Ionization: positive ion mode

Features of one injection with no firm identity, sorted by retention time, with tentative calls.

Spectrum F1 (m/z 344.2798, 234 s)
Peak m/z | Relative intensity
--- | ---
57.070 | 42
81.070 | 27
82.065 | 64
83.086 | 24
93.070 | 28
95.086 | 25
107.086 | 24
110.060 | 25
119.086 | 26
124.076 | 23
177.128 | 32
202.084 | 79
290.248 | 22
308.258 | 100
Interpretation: Best ion formula, uncertain: C19H38NO4+.
Assigned peaks: m/z 57.070 C4H9+ | m/z 81.070 C6H9+ | m/z 82.065 C5H8N+ | m/z 83.086 C6H11+ | m/z 93.070 C7H9+ | m/z 95.086 C7H11+ | m/z 107.086 C8H11+ | m/z 110.060 C6H8NO+ | m/z 119.086 C9H11+ | m/z 124.076 C7H10NO+ | m/z 177.128 C12H17O+ | m/z 290.248 C19H32NO+ loss of 3 H2O | m/z 308.258 C19H34NO2+ loss of 2 H2O

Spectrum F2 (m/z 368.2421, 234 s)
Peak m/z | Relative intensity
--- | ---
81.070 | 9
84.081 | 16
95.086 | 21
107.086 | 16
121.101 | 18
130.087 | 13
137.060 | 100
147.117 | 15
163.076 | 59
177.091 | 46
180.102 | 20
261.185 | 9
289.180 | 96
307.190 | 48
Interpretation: Best ion formula, uncertain: C20H34NO5+. This ion alone may not settle the call.
Assigned peaks: m/z 81.070 C6H9+ | m/z 84.081 C5H10N+ | m/z 95.086 C7H11+ | m/z 107.086 C8H11+ | m/z 121.101 C9H13+ | m/z 130.087 C6H12NO2+ | m/z 137.060 C8H9O2+ | m/z 147.117 C11H15+ | m/z 163.076 C10H11O2+ | m/z 177.091 C11H13O2+ | m/z 180.102 C10H14NO2+ | m/z 261.185 C17H25O2+ | m/z 289.180 C18H25O3+ loss of C2H9NO2 | m/z 307.190 C18H27O4+ loss of C2H7NO

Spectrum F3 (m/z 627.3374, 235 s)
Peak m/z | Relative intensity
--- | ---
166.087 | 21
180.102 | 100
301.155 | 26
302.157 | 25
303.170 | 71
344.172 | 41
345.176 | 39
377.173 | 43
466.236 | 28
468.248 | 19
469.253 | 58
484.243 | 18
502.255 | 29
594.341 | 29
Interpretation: C33H47N4O8+; most likely C33H46N4O8 as [M+H]+. No structure assigned.
Assigned peaks: m/z 166.087 C9H12NO2+ | m/z 180.102 C10H14NO2+ | m/z 301.155 C17H21N2O3+ | m/z 302.157 C9H24N3O8+ | m/z 303.170 C17H23N2O3+ | m/z 344.172 C16H26NO7+ | m/z 345.176 C14H25N4O6+ | m/z 377.173 C22H23N3O3+• | m/z 468.248 C26H34N3O5+ | m/z 469.253 C23H37N2O8+ | m/z 484.243 C26H34N3O6+ | m/z 502.255 C26H36N3O7+

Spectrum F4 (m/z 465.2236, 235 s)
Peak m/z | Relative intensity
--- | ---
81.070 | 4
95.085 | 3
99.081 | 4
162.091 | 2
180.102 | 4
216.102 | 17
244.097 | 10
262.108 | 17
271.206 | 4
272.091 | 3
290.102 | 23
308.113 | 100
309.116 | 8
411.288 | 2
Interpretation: Ranked ion formulas (unconfirmed): C23H33N2O8+ 0.56. If C23H33N2O8+: peaks explained: 308.113 C15H18NO6+, 290.102 C15H16NO5+, 271.206 C19H27O+, 262.108 C14H16NO4+, 244.097 C14H14NO3+, 216.102 C13H14NO2+, 180.102 C10H14NO2+, 99.081 C6H11O+.

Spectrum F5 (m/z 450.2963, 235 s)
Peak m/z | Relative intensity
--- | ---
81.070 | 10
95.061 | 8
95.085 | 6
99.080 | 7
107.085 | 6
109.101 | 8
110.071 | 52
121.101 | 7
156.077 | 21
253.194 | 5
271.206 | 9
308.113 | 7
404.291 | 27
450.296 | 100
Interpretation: C24H40N3O5+; most likely C24H39N3O5 as [M+H]+. No structure assigned. A better scan would help confirm this.
Assigned peaks: m/z 81.070 C6H9+ | m/z 95.061 C5H7N2+ | m/z 95.085 C7H11+ | m/z 99.080 C6H11O+ | m/z 107.085 C8H11+ | m/z 109.101 C8H13+ | m/z 110.071 C5H8N3+ | m/z 121.101 C9H13+ | m/z 156.077 C6H10N3O2+ | m/z 253.194 C19H25+ | m/z 271.206 C19H27O+ | m/z 404.291 C23H38N3O3+ loss of CH2O2 | m/z 450.296 precursor

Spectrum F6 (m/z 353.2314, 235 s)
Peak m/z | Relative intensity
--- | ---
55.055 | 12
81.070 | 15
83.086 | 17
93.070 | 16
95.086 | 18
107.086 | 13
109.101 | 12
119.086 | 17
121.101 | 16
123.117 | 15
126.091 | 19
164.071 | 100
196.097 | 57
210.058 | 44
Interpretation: Best ion formula, uncertain: C20H33O5+. A better scan would help confirm this.

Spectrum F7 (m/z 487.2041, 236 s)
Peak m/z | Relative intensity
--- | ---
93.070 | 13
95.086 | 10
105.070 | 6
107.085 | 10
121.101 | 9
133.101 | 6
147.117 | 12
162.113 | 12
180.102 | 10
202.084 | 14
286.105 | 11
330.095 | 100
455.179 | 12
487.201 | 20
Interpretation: Mass differences fit CH4O to 455.179. Small ions: 162.113 C7H16NO3+, 147.117 C11H15+, 133.101 C10H13+, 121.101 C9H13+, 107.085 C8H11+, 105.070 C8H9+, 95.086 C7H11+, 93.070 C7H9+.

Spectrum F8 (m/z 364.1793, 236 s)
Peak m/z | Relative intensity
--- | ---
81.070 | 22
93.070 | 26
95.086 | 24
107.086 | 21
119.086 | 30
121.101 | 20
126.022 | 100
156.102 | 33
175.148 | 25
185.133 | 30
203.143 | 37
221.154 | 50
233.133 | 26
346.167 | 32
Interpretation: A weak lead: FA 14:2;O2 amide of taurine, C16H29NO6S, [M+H]+.
Assigned peaks: m/z 81.070 C6H9+ | m/z 93.070 C7H9+ | m/z 95.086 C7H11+ | m/z 107.086 C8H11+ | m/z 119.086 C9H11+ | m/z 121.101 C9H13+ | m/z 126.022 C2H8NO3S+ | m/z 156.102 C8H14NO2+ | m/z 175.148 C13H19+ | m/z 185.133 C14H17+ | m/z 203.143 C14H19O+ | m/z 221.154 C14H21O2+

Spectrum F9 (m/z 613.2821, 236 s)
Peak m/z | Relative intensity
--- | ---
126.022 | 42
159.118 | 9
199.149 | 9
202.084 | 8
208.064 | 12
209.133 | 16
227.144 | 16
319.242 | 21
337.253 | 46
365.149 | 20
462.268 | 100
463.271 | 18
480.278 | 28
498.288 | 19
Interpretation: Composition C26H49N2O10S2+; not identified further.

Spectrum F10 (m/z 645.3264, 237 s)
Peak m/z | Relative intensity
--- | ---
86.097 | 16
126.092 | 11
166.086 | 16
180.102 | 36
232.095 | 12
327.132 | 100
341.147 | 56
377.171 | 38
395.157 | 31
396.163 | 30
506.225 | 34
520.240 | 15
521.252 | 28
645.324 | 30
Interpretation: Best ion formula, uncertain: C34H46N4NaO7+. This ion alone may not settle the call.
Assigned peaks: m/z 86.097 C5H12N+ | m/z 126.092 C7H12NO+ | m/z 166.086 C9H12NO2+ | m/z 180.102 C10H14NO2+ | m/z 232.095 C11H15NNaO3+ | m/z 327.132 C16H20N2NaO4+ | m/z 341.147 C17H22N2NaO4+ | m/z 506.225 C26H33N3NaO6+ | m/z 645.324 precursor

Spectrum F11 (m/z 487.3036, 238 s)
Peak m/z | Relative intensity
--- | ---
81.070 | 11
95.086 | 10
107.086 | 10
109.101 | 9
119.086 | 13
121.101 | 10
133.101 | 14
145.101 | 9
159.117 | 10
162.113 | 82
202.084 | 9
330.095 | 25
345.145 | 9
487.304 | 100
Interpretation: Small ions: 162.113 C7H16NO3+, 159.117 C12H15+, 145.101 C11H13+, 133.101 C10H13+, 121.101 C9H13+, 119.086 C9H11+, 109.101 C8H13+, 107.086 C8H11+, 95.086 C7H11+, 81.070 C6H9+.

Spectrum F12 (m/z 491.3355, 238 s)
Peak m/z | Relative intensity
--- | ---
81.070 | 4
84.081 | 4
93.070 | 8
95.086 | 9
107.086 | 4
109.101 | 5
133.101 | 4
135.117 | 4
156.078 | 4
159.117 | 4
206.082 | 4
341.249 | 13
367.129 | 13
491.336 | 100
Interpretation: Small ions: 159.117 C12H15+, 135.117 C10H15+, 133.101 C10H13+, 109.101 C8H13+, 107.086 C8H11+, 95.086 C7H11+, 93.070 C7H9+, 84.081 C5H10N+, 81.070 C6H9+. Often a marker: 84.081 (lysine or pipecolate immonium); isomers are possible.

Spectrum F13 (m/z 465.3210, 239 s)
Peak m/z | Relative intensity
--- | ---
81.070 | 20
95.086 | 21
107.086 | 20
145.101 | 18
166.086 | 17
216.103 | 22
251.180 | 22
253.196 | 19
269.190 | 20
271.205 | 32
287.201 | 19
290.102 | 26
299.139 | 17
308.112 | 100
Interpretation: Best ion formula, uncertain: C27H45O6+.
Assigned peaks: m/z 81.070 C6H9+ | m/z 95.086 C7H11+ | m/z 107.086 C8H11+ | m/z 145.101 C11H13+ | m/z 251.180 C19H23+ | m/z 253.196 C19H25+ | m/z 271.205 C19H27O+ | m/z 287.201 C19H27O2+

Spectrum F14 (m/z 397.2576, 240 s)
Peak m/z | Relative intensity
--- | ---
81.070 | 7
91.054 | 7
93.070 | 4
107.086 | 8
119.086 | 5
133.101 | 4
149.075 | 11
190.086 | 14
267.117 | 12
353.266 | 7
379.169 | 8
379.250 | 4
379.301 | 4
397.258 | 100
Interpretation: Small ions: 133.101 C10H13+, 119.086 C9H11+, 107.086 C8H11+, 93.070 C7H9+, 91.054 C7H7+, 81.070 C6H9+. Often a marker: 91.054 (benzyl or tropylium); isomers are possible.

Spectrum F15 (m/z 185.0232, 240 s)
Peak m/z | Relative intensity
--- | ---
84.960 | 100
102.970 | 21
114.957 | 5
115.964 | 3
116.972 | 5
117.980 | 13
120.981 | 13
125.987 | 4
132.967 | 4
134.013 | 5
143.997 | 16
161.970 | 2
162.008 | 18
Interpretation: Likely calcium adduct ion: CaC5H9N2O3+.

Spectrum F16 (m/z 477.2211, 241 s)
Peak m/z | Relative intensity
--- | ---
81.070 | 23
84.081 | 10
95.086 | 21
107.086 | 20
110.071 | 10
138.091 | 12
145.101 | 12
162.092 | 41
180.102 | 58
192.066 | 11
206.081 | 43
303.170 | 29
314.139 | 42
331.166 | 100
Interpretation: Small ions: 145.101 C11H13+, 138.091 C8H12NO+, 110.071 C5H8N3+, 107.086 C8H11+, 95.086 C7H11+, 84.081 C5H10N+, 81.070 C6H9+. Ranked ion formulas (unconfirmed): C22H34N2NaO8+ 0.23.

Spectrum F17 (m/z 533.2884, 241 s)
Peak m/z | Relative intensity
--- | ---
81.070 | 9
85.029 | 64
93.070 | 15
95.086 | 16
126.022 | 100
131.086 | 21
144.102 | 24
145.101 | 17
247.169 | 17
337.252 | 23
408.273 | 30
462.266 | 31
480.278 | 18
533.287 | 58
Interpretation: Small ions: 145.101 C11H13+, 144.102 C7H14NO2+, 131.086 C10H11+, 95.086 C7H11+, 93.070 C7H9+, 85.029 C4H5O2+, 81.070 C6H9+. Ranked ion formulas (unconfirmed): C25H45N2O8S+ 0.15.

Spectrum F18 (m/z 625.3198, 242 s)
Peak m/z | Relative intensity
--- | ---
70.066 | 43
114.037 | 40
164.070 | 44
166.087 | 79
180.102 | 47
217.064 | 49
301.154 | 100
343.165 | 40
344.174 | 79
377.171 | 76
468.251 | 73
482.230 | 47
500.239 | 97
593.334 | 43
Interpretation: Best ion formula, uncertain: C31H46N4NaO8+. This ion alone may not settle the call.
Assigned peaks: m/z 70.066 C4H8N+ | m/z 164.070 C9H10NO2+ | m/z 166.087 C9H12NO2+ | m/z 180.102 C10H14NO2+ | m/z 217.064 C16H9O+ | m/z 301.154 C17H21N2O3+ | m/z 343.165 C19H23N2O4+ | m/z 344.174 C20H23N3NaO+ | m/z 377.171 C19H25N2O6+

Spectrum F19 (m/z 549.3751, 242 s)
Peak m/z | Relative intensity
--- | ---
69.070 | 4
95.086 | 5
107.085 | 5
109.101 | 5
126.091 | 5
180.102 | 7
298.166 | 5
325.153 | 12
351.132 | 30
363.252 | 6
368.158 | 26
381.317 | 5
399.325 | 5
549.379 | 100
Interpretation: Small ions: 126.091 C7H12NO+, 109.101 C8H13+, 107.085 C8H11+, 95.086 C7H11+, 69.070 C5H9+.

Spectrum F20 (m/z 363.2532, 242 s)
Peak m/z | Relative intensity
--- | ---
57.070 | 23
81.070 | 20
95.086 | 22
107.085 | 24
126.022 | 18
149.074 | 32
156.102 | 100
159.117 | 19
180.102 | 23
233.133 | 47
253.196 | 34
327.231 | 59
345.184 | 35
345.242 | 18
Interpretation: Mass differences fit H2O to 345.242, 2 H2O to 327.231. Small ions: 159.117 C12H15+, 156.102 C8H14NO2+, 107.085 C8H11+, 95.086 C7H11+, 81.070 C6H9+, 57.070 C4H9+.

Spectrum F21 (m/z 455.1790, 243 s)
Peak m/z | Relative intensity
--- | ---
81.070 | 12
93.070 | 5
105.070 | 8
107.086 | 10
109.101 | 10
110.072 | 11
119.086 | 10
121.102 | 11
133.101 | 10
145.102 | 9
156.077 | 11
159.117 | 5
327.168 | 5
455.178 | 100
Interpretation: Small ions: 159.117 C12H15+, 145.102 C11H13+, 133.101 C10H13+, 121.102 C9H13+, 119.086 C9H11+, 110.072 C5H8N3+, 109.101 C8H13+, 107.086 C8H11+, 105.070 C8H9+, 93.070 C7H9+, 81.070 C6H9+. Often a marker: 110.072 (histidine immonium); isomers are possible. Ranked ion formulas (unconfirmed): C20H23N8O5+ 0.10.

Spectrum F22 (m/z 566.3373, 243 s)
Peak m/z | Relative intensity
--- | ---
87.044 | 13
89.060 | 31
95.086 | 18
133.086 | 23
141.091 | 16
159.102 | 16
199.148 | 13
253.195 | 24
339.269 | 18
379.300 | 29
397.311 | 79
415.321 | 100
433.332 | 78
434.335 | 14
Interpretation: Best ion formula, uncertain: C27H52NO9S+.

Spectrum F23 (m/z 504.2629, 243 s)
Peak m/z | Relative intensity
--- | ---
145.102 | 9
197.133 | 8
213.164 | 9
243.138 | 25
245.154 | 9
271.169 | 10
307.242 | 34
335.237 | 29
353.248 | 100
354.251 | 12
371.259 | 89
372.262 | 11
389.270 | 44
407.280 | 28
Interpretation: C24H42NO8S+; most likely C24H38O8S as [M+NH4]+. No structure assigned.

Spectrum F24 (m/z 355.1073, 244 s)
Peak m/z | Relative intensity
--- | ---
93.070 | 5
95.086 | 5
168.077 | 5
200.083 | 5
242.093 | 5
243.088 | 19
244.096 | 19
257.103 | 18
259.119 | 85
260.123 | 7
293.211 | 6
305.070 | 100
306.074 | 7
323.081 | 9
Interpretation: C14H19N4O5S+; most likely C14H18N4O5S as [M+H]+. No structure assigned.
Assigned peaks: m/z 93.070 C7H9+ | m/z 95.086 C7H11+ | m/z 168.077 C7H10N3O2+ | m/z 200.083 C11H10N3O+ | m/z 242.093 C13H12N3O2+ | m/z 243.088 C12H11N4O2+ | m/z 244.096 C12H12N4O2+• | m/z 257.103 C13H13N4O2+ loss of CH6O3S | m/z 259.119 C13H15N4O2+ loss of CH4O3S | m/z 305.070 C13H13N4O3S+ loss of CH6O2 | m/z 323.081 C13H15N4O4S+ loss of CH4O

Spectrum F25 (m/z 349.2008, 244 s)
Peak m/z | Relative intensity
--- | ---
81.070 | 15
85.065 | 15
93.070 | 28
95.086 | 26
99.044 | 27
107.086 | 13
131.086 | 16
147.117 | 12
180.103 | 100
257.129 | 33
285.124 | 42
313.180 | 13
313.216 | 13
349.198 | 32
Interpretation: C20H29O5+; most likely C20H28O5 as [M+H]+. No structure assigned.
Assigned peaks: m/z 81.070 C6H9+ | m/z 85.065 C5H9O+ | m/z 93.070 C7H9+ | m/z 95.086 C7H11+ | m/z 99.044 C5H7O2+ | m/z 107.086 C8H11+ | m/z 131.086 C10H11+ | m/z 147.117 C11H15+ | m/z 313.180 C20H25O3+ loss of 2 H2O | m/z 349.198 precursor

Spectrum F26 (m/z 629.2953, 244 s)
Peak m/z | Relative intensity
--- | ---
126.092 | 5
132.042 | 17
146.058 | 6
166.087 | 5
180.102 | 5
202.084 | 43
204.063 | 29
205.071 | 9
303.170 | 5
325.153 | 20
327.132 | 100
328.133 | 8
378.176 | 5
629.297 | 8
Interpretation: C33H42N4NaO7+; most likely C33H42N4O7 as [M+Na]+. No structure assigned.
Assigned peaks: m/z 126.092 C7H12NO+ | m/z 132.042 C6H7NNaO+ | m/z 146.058 C7H9NNaO+ | m/z 166.087 C9H12NO2+ | m/z 180.102 C10H14NO2+ | m/z 202.084 C10H13NNaO2+ | m/z 204.063 C9H11NNaO3+ | m/z 303.170 C17H23N2O3+ | m/z 325.153 C17H22N2NaO3+ | m/z 327.132 C16H20N2NaO4+ | m/z 629.297 precursor

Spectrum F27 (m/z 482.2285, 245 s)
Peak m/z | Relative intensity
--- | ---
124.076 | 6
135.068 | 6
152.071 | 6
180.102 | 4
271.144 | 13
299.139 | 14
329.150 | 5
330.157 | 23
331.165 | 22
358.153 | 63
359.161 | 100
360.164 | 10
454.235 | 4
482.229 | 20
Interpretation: C26H32N3O6+; most likely C26H31N3O6 as [M+H]+. No structure assigned. Likely class: Tetrapyrroles and derivatives.
Assigned peaks: m/z 124.076 C7H10NO+ | m/z 152.071 C8H10NO2+ | m/z 271.144 C16H19N2O2+ | m/z 299.139 C17H19N2O3+ | m/z 329.150 C18H21N2O4+ | m/z 330.157 C18H22N2O4+• | m/z 331.165 C18H23N2O4+ | m/z 358.153 C19H22N2O5+• | m/z 359.161 C19H23N2O5+ | m/z 454.235 C25H32N3O5+ loss of CO | m/z 482.229 precursor

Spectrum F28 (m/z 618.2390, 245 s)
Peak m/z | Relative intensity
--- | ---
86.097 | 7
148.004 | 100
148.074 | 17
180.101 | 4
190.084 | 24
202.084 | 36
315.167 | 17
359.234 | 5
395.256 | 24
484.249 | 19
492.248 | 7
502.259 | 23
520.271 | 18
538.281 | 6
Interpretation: Tentatively 3-Sulfocholyltaurine, CC(CCC(=O)NCCS(=O)(=O)O)C1CCC2C3C(O)CC4CC(OS(=O)(=O)O)CCC4(C)C3CC(O)C12C or a related isomer (C26H45NO10S2, [M+Na]+).
Assigned peaks: m/z 86.097 C5H12N+ | m/z 148.004 C2H7NNaO3S+ | m/z 148.074 C7H11NNaO+ | m/z 190.084 C9H13NNaO2+ | m/z 202.084 C10H13NNaO2+ | m/z 520.271 C26H43NNaO6S+ loss of H2O4S | m/z 538.281 C26H45NNaO7S+ loss of SO3
Candidates for C26H45NO10S2 [M+Na]+, with the chance of each: 3-Sulfocholyltaurine, CC(CCC(=O)NCCS(=O)(=O)O)C1CCC2C3C(O)CC4CC(OS(=O)(=O)O)CCC4(C)C3CC(O)C12C (0.13) | CC(CCC(=O)NCCS(=O)(=O)O)C1CCC2C3C(OS(=O)(=O)O)CC4CC(O)CCC4(C)C3CC(O)C12C (0.09) | CC(CCC(=O)NCCS(=O)(=O)O)C1CCC2C3C(OS(=O)(=O)O)C(O)C4CC(O)CCC4(C)C3CCC12C (0.07) | something else (0.71)

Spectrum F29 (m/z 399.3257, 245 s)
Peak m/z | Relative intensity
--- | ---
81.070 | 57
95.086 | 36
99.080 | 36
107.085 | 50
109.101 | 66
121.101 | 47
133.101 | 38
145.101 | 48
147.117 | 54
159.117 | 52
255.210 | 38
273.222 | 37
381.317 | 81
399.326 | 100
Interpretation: Composition C27H43O2+; not identified further.
Assigned peaks: m/z 81.070 C6H9+ | m/z 95.086 C7H11+ | m/z 99.080 C6H11O+ | m/z 107.085 C8H11+ | m/z 109.101 C8H13+ | m/z 121.101 C9H13+ | m/z 133.101 C10H13+ | m/z 145.101 C11H13+ | m/z 147.117 C11H15+ | m/z 159.117 C12H15+ | m/z 255.210 C19H27+ | m/z 273.222 C19H29O+ | m/z 399.326 precursor
